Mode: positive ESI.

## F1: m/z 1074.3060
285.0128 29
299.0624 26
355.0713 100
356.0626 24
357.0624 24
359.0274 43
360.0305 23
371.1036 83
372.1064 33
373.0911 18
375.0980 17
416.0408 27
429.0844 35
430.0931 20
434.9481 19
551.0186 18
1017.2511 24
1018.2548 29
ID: Likely siloxane background ion. This scan alone may not settle the call. RT 11.7 min.

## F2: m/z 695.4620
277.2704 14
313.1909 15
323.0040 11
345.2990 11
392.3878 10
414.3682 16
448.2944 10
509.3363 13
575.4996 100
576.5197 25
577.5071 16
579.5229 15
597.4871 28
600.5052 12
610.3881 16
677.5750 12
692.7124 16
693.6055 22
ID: Probably PA 34:2, C37H69O8P, as [M+Na]+. RT 11.7 min.
Peaks:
345.2990 = C20H41O4+
575.4996 = C35H68NaO4+
597.4871 = C37H66NaO4+ loss of H3PO4

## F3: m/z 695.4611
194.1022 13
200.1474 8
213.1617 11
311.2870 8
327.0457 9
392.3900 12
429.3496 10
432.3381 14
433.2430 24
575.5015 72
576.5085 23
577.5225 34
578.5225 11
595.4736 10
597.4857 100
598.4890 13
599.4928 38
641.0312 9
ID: Probably PA 34:2, C37H69O8P, as [M+Na]+. RT 12.1 min.
Peaks:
429.3496 = C25H50O3P+
575.5015 = C35H68NaO4+
597.4857 = C37H66NaO4+ loss of H3PO4

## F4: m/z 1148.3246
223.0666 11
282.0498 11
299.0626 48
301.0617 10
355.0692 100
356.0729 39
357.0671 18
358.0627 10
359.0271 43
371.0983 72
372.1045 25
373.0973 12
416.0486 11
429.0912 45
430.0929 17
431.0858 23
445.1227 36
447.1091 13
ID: Likely siloxane background ion. RT 11.7 min.

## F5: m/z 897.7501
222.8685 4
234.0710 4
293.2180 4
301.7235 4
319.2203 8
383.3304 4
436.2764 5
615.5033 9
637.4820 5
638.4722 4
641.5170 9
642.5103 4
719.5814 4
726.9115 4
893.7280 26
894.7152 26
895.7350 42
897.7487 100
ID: Best ion formula, uncertain: C55H102NaO7+. This scan alone may not settle the call. RT 11.8 min.

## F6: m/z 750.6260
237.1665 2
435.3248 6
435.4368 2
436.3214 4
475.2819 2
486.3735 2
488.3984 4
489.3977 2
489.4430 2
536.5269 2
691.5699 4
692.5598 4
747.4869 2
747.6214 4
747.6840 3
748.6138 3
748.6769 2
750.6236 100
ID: Best ion formula, uncertain: C45H84NO7+. This scan alone may not settle the call. RT 11.9 min.

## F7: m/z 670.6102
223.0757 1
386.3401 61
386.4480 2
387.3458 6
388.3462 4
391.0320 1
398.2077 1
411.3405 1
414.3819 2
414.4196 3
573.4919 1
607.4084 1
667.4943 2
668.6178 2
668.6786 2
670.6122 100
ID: Best ion formula, uncertain: C42H81NNaO3+. Another ion of the same compound would help confirm this. RT 11.7 min.
Peaks:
386.3401 = C24H45NNaO+
670.6122 = C42H81NNaO3+ (precursor)

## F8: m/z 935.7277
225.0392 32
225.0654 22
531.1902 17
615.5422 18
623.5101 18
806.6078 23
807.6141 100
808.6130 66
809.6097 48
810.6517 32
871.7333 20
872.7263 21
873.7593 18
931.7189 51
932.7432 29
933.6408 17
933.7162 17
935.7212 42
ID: Best ion formula, uncertain: C57H100NaO8+. This spectrum alone may not be enough to confirm it. RT 11.8 min.

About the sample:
Acquired on: maXis
Study design: Fungus garden samples from the ant Trachymyrmex septentrionalis were collected at several sites and extracted for untargeted LC-MS/MS. The data serve as a test set for the Network Annotation Propagation tool, with no experimental comparison.
This injection: run type: standard; method: C18 reversed phase, ESI, maXis Q-TOF
Data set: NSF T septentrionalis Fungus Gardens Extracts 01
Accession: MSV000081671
